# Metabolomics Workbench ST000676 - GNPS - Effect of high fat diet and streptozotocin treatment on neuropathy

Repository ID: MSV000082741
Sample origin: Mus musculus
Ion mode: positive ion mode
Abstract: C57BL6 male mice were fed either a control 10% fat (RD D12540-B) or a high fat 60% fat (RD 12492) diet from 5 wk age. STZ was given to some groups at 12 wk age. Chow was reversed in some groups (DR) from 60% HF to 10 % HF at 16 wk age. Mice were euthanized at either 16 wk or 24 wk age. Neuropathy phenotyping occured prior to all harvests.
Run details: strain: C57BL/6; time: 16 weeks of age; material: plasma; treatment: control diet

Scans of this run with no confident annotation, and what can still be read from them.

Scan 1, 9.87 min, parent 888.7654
+ up to 10%: 88.1128,313.2718,549.4819,551.4965,573.4852 [C37H65O4+],579.5171,589.4807 [C37H65O5+],591.4949 [C37H67O5+],601.5144,603.5430,615.4993 [C39H67O5+],617.5117 [C39H69O5+],853.7369,853.8852,871.7313,885.9313
++ 10 to 30%: 575.5048 [C37H67O4+],577.5154
+++ over 30%: 888.7664 [C55H102NO7+ precursor]
Which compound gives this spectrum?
Best ion formula, uncertain: C55H102NO7+.

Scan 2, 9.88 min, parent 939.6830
+ up to 10%: 88.1132,327.2321,328.2336,339.2882,340.2920,575.4932 [C39H68K+],576.5067,604.5430,624.5105,626.5336,639.4928,640.5028,665.5056 [C45H70KO+],666.5167,904.7401,936.7958
++ 10 to 30%: 922.7552
+++ over 30%: 577.5175 [C37H69O4+],578.5194 [C39H71K+•],939.6830 [C59H96KO6+ precursor]
What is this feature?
Best ion formula, uncertain: C59H96KO6+.

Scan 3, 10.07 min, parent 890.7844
+ up to 10%: 549.4953,578.5228,591.4988 [C37H67O5+],603.5369 [C39H71O4+],617.5163 [C39H69O5+],619.5319 [C39H71O5+]
++ 10 to 30%: 575.5022 [C37H67O4+]
+++ over 30%: 577.5192 [C37H69O4+],890.7811 [C55H104NO7+ precursor]
Identity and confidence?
Best ion formula, uncertain: C55H104NO7+.

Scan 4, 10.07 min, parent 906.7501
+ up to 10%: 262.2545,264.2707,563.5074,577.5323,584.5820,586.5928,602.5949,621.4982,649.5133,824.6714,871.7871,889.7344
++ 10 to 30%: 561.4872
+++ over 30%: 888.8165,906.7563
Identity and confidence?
Composition C58H100NO6+; not identified further. A better scan would help confirm this.

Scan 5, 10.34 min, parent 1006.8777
+ up to 10%: 100.1112,101.1088
++ 10 to 30%: 102.1280 [C6H16N+]
+++ over 30%: 1006.8795 [C63H117NNaO6+ precursor]
Identity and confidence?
Best ion formula, uncertain: C63H117NNaO6+. Another ion of the same compound would help confirm this. Estimated probability 0.58.

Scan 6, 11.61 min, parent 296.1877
+ up to 10%: 121.0274
++ 10 to 30%: 205.0852,279.1588 [C16H23O4+]
+++ over 30%: 149.0226 [C8H5O3+]
What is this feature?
Likely Dibutyl phthalate, CCCCOC(=O)c1ccccc1C(=O)OCCCC or a close isomer (C16H22O4, [M+NH4]+). Likely class: Benzene and substituted derivatives. Estimated probability 0.90.
Ranked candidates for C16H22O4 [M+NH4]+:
  Dibutyl phthalate, CCCCOC(=O)c1ccccc1C(=O)OCCCC (45%)
  Diisobutyl phthalate, CC(C)COC(=O)c1ccccc1C(=O)OCC(C)C (3%)
  none of these (52%)

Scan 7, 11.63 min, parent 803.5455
++ 10 to 30%: 743.4579
+++ over 30%: 413.2661 [C24H38NaO4+],803.5407 [C48H76NaO8+ precursor]
Which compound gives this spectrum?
Best ion formula, uncertain: C48H76NaO8+. Likely class: Steroids and steroid derivatives. Estimated probability 0.84.

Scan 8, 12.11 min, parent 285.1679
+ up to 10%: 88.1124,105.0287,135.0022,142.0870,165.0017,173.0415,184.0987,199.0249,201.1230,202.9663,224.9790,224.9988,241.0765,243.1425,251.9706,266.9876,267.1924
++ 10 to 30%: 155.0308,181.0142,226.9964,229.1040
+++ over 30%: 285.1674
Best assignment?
Neutral losses: C4H8 to 229.1040. By mass alone: 88.1124 C5H14N+. No formula scored well. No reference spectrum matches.

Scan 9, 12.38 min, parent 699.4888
+ up to 10%: 120.9657,429.2350,522.1383,594.1628,595.1729,638.1547,639.1623,640.1603,657.1668
++ 10 to 30%: 579.5338 [C35H72NaO4+],601.5156 [C37H70NaO4+]
+++ over 30%: 699.4914 [C37H73NaO8P+ precursor]
Identity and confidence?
C37H73NaO8P+; most likely C37H73O8P as [M+Na]+. No structure assigned. Likely class: Glycerophospholipids. Estimated probability 0.81.
